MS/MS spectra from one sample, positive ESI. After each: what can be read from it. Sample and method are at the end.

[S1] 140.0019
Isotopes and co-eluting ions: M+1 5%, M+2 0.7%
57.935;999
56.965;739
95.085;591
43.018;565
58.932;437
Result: Reads as inorganic or metal-containing ion. A better scan would help confirm this. Eluted at 641 s. Energy setting: 35.

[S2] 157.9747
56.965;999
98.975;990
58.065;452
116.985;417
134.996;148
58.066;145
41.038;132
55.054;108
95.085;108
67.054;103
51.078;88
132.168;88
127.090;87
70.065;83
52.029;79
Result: Reads as inorganic or metal-containing ion. The spectrum may be mixed. Eluted at 642 s. Energy setting: 35.

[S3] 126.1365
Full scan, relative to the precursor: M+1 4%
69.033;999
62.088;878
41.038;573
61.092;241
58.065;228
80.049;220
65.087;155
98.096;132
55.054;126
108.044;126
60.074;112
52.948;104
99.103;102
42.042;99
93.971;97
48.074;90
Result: Formula: undetermined. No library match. Eluted at 642 s. Energy setting: 35.

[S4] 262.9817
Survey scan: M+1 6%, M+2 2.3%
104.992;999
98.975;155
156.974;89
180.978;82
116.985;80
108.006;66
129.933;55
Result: Reads as inorganic or metal-containing ion. A better scan would help confirm this. Eluted at 642 s. Energy setting: 35.

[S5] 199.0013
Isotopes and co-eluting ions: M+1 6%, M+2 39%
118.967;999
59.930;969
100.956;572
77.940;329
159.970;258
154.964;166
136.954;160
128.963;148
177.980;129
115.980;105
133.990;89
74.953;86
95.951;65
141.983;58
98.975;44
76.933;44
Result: Reads as inorganic or metal-containing ion. Eluted at 642 s. Energy setting: 35.

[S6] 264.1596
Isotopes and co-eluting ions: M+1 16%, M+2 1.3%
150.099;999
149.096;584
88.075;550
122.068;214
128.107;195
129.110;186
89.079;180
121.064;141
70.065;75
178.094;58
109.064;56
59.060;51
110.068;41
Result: Ion C15H22NO3+, likely [M+H]+ of C15H21NO3; structure open. Much of the strong signal is not assigned to this ion. Eluted at 642 s. Energy setting: 35.

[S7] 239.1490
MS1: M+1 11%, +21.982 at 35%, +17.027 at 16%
45.033;999 C2H5O+
89.059;432 C4H9O2+
133.086;88 C6H13O3+
116.972;61
98.961;49
Result: [M+H]+ of C10H22O6; probably pentaethylene glycol, OCCOCCOCCOCCOCCO or a near isomer. Class: Organooxygen compounds. Eluted at 642 s. Energy setting: 35.
Chance of each structure for C10H22O6 [M+H]+: 0.48 pentaethylene glycol, OCCOCCOCCOCCOCCO | 0.52 none of these

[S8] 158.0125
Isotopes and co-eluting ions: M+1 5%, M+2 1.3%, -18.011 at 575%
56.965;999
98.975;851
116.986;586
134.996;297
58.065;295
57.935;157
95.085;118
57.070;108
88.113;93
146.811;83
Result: Reads as inorganic or metal-containing ion. Eluted at 642 s. Energy setting: 35.

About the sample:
Organism or sample type: Homo sapiens
Mass spectrometer: Thermo Orbitrap Fusion Lumos Tribrid
Treatment: CD19 CAR T cell therapy
Method: HILIC positive
Time: day 28 after CAR T infusion
Clinical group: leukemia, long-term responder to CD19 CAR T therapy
Material: bone marrow serum
Run details: sample source: Bone marrow serum
Data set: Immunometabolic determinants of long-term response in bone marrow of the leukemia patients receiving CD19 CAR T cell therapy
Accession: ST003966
